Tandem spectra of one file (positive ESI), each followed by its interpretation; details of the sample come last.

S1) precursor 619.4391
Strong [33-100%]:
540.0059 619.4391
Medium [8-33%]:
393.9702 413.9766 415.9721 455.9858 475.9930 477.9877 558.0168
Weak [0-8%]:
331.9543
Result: Tentative composition C31H64NaO10+. This ion alone may not settle the call. Some main peaks are unassigned, so the spectrum may be mixed. Eluted at 566 s.

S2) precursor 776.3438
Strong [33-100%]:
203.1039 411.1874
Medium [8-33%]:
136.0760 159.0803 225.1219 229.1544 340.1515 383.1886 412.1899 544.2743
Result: Ion C35H50N7O13+, likely [M+H]+ of C35H49N7O13; structure open. This scan alone may not settle the call. Eluted at 459 s.

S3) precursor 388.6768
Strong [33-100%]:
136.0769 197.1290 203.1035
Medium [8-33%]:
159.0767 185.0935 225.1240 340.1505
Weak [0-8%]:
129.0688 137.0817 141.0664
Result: Low-mass fragments fit 159.0767 C6H11N2O3+, 141.0664 C6H9N2O2+, 136.0769 C8H10NO+. Formula: undetermined. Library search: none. Eluted at 429 s.

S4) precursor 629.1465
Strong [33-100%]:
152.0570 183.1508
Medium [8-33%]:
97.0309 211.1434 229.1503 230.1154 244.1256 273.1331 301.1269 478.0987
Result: Tentative composition C20H26N10O12P+. Eluted at 423 s.
Candidates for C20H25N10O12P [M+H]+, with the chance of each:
  Nc1nc2c(ncn2C2OC(COP(=O)(O)OC3C(CO)OC(n4cnc5c(=O)[nH]c(N)nc54)C3O)C(O)C2O)c(=O)[nH]1 0.30
  Nc1nc2c(ncn2C2OC(COP(=O)(O)OC3C(O)C(CO)OC3n3cnc4c(=O)[nH]c(N)nc43)C(O)C2O)c(=O)[nH]1 0.07
  Nc1nc2c(ncn2C2OC(COP(=O)(O)OCC3OC(n4cnc5c(=O)[nH]c(N)nc54)C(O)C3O)C(O)C2O)c(=O)[nH]1 0.06
  something else 0.57

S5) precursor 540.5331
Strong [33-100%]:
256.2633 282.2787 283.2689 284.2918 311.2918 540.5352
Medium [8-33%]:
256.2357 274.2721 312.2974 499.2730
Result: Tentative composition C34H70NO3+. This scan alone may not settle the call. Eluted at 597 s.

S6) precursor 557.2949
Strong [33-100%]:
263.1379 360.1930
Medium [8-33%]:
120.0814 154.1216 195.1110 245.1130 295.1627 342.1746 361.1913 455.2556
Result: Ion C29H41N4O7+, likely [M+H]+ of C29H40N4O7; structure open. This scan alone may not settle the call. Eluted at 447 s.

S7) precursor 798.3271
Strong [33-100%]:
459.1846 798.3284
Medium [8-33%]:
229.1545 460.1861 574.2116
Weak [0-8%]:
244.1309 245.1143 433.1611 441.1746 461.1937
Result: Ion C35H49N7NaO13+, likely [M+Na]+ of C35H49N7O13; structure open. Likely class: Polypeptides. This ion alone may not settle the call. Eluted at 422 s.

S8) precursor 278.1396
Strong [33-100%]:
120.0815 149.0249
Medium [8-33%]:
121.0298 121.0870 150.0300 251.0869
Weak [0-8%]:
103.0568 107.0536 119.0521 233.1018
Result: Ion C15H20NO4+, likely [M+H]+ of C15H19NO4; structure open. This scan alone may not settle the call. Eluted at 522 s.

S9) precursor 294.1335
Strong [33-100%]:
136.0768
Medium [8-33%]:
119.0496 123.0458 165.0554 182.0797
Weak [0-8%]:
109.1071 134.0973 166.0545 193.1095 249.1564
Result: Ion C15H20NO5+, likely [M+H]+ of C15H19NO5; structure open. Likely class: Carboxylic acids and derivatives. This scan alone may not settle the call. Eluted at 443 s.
Candidates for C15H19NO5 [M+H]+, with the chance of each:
  CC(=O)CCCC(=O)NC(Cc1ccc(O)cc1)C(=O)O (in silico) 0.15
  something else 0.85

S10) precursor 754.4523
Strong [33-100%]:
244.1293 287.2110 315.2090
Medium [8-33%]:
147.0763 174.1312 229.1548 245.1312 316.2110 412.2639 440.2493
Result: Low-mass fragments fit 147.0763 C5H11N2O3+. Formula: undetermined. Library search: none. Eluted at 440 s.

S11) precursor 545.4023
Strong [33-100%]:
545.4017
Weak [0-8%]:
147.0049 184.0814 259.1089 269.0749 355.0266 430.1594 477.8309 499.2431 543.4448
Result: Tentative composition C28H58NaO8+. This ion alone may not settle the call. Eluted at 589 s.

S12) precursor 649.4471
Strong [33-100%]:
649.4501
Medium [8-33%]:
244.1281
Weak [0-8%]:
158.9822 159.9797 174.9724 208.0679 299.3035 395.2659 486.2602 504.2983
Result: Tentative composition C32H66NaO11+. This ion alone may not settle the call. Eluted at 541 s.

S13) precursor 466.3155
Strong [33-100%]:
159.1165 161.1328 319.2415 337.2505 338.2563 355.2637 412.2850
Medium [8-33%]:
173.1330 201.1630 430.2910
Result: Precursor loses 3 H2O to 412.2850. Ion formula C26H44NO6+; adduct and structure open. This scan alone may not settle the call. Eluted at 424 s.

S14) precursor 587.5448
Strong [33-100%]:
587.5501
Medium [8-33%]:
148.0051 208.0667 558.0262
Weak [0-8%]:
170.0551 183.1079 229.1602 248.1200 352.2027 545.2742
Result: Tentative composition C36H72N2NaO2+. This ion alone may not settle the call. Eluted at 534 s.

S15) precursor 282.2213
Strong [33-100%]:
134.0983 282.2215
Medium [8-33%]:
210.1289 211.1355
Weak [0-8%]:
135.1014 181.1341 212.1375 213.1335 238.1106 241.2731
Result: Ion formula C20H28N+; adduct and structure open. This scan alone may not settle the call. Eluted at 591 s.

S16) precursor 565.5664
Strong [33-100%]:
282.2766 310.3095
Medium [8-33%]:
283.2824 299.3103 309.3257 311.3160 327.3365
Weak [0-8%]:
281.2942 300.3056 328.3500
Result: Ion formula C36H73N2O2+; adduct and structure open. This scan alone may not settle the call. Eluted at 597 s.

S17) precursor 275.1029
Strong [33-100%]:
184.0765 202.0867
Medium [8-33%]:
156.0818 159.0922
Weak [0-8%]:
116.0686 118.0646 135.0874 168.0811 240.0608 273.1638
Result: Low-mass fragments fit 159.0922 C10H11N2+, 156.0818 C11H10N+. Ranked ion formulas (unconfirmed): C14H15N2O4+ 0.27. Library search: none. Eluted at 499 s.

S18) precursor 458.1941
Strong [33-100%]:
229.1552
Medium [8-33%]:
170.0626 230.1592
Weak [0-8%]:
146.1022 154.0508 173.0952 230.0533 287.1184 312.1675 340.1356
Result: Low-mass fragments fit 154.0508 C7H8NO3+. Formula: undetermined. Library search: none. Eluted at 486 s.

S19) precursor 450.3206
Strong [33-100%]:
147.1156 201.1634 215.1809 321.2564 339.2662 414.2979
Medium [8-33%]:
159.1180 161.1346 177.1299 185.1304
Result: Ion formula C26H44NO5+; adduct and structure open. This scan alone may not settle the call. Eluted at 443 s.

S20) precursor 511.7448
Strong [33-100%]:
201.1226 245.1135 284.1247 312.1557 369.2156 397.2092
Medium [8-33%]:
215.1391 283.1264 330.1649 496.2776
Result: Formula: undetermined. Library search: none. Eluted at 419 s.

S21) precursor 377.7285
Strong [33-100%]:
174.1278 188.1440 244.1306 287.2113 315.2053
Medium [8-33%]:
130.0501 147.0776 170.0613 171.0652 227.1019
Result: Low-mass fragments fit 174.1278 C12H16N+, 130.0501 C5H8NO3+. Formula: undetermined. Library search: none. Eluted at 440 s.

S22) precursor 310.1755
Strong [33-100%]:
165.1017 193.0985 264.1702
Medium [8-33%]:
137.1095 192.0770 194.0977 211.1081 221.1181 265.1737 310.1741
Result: Tentative composition C15H24N3O4+. The call may need more than this one scan. Eluted at 505 s.

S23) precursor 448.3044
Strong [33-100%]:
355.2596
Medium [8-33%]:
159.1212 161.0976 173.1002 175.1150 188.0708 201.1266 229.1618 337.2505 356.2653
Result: Ion formula C26H42NO5+; adduct and structure open. This scan alone may not settle the call. Some main peaks are unassigned, so the spectrum may be mixed. Eluted at 465 s.

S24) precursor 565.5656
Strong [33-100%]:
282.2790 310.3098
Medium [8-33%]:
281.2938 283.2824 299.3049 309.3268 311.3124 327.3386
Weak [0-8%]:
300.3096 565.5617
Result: Ion formula C36H73N2O2+; adduct and structure open. This scan alone may not settle the call. Eluted at 563 s.

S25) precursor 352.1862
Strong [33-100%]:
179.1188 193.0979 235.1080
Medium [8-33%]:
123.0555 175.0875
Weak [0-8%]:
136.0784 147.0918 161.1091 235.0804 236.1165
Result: Tentative composition C17H26N3O5+. Eluted at 444 s.

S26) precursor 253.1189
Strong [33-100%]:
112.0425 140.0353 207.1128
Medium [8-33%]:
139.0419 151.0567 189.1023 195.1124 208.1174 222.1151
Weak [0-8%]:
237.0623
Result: Low-mass fragments fit 140.0353 C6H6NO3+. Formula: undetermined. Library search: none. Eluted at 475 s.

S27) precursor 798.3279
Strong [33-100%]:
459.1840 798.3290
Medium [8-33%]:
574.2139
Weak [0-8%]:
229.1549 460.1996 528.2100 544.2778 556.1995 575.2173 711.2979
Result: Ion C35H49N7NaO13+, likely [M+Na]+ of C35H49N7O13; structure open. Likely class: Polypeptides. This ion alone may not settle the call. Eluted at 466 s.

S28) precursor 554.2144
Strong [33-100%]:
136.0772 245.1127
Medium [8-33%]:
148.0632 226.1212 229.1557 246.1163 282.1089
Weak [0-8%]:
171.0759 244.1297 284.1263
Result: Tentative composition C28H32N3O9+. This scan alone may not settle the call. Eluted at 426 s.

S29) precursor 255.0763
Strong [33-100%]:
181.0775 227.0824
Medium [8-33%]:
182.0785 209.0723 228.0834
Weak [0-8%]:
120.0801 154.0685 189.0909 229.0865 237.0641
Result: Precursor loses CO to 227.0824, CH2O2 to 209.0723, C2H2O3 to 181.0775. Tentative composition C14H11N2O3+. The call may need more than this one scan. Eluted at 421 s.
Candidates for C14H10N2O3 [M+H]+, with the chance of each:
  9H-Pyrido(3,4-b)indole-3-carboxylic acid, 1-acetyl-, CC(=O)c1nc(C(=O)O)cc2c1[nH]c1ccccc12 0.09
  O=C(O)c1cc2c([nH]c3ccccc32)c(C=CO)n1 (in silico) 0.03
  something else 0.88

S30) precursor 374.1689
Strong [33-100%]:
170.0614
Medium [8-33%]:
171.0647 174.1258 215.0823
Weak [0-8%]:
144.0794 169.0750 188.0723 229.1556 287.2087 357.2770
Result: Tentative composition C17H25N3NaO5+. This ion alone may not settle the call. Eluted at 441 s.

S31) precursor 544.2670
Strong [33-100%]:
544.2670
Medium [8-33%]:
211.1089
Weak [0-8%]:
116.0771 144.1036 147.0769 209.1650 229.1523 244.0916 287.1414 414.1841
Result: Low-mass fragments fit 147.0769 C5H11N2O3+. Formula: undetermined. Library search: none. Eluted at 504 s.

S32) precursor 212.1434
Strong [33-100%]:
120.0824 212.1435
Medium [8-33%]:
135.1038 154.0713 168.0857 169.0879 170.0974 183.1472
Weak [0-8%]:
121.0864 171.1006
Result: Precursor loses C3H6 to 170.0974. Ion formula C15H18N+; adduct and structure open. This scan alone may not settle the call. Eluted at 528 s.

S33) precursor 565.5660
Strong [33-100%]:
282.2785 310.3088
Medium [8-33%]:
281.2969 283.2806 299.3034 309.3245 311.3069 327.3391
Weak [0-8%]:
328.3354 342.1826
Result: Fragment formulas: 311.3069 C19H39N2O+, 281.2969 C18H37N2+. Ion C36H73N2O2+, likely [M+H]+ of C36H72N2O2; structure open. Eluted at 536 s.

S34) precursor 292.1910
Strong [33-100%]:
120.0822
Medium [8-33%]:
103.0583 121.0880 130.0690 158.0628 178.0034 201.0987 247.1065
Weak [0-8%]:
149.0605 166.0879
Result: Ion C17H26NO3+, likely [M+H]+ of C17H25NO3; structure open. Likely class: Carboxylic acids and derivatives. This scan alone may not settle the call. Eluted at 510 s.
Candidates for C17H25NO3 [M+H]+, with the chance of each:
  Phe-C8:0, CCCCCCCC(=O)NC(Cc1ccccc1)C(=O)O 0.10
  something else 0.90

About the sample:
Sample origin: Staphylococcus aureus
Mass spectrometer: maXis
Study design: Cutibacterium acnes and Staphylococcus aureus were grown alone and together in BHI liquid medium under anaerobic conditions for 3-5 days. Culture supernatants were extracted with XAD16 resin to compare the metabolites of monocultures and cocultures. Medium blanks, solvent blanks and a standard mix were also run.
Treatment: monoculture
Material: culture supernatant XAD16 extract
Method: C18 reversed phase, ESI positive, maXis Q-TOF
Medium: BHI liquid medium
Setting: anaerobic culture
Strain: JE2
Title: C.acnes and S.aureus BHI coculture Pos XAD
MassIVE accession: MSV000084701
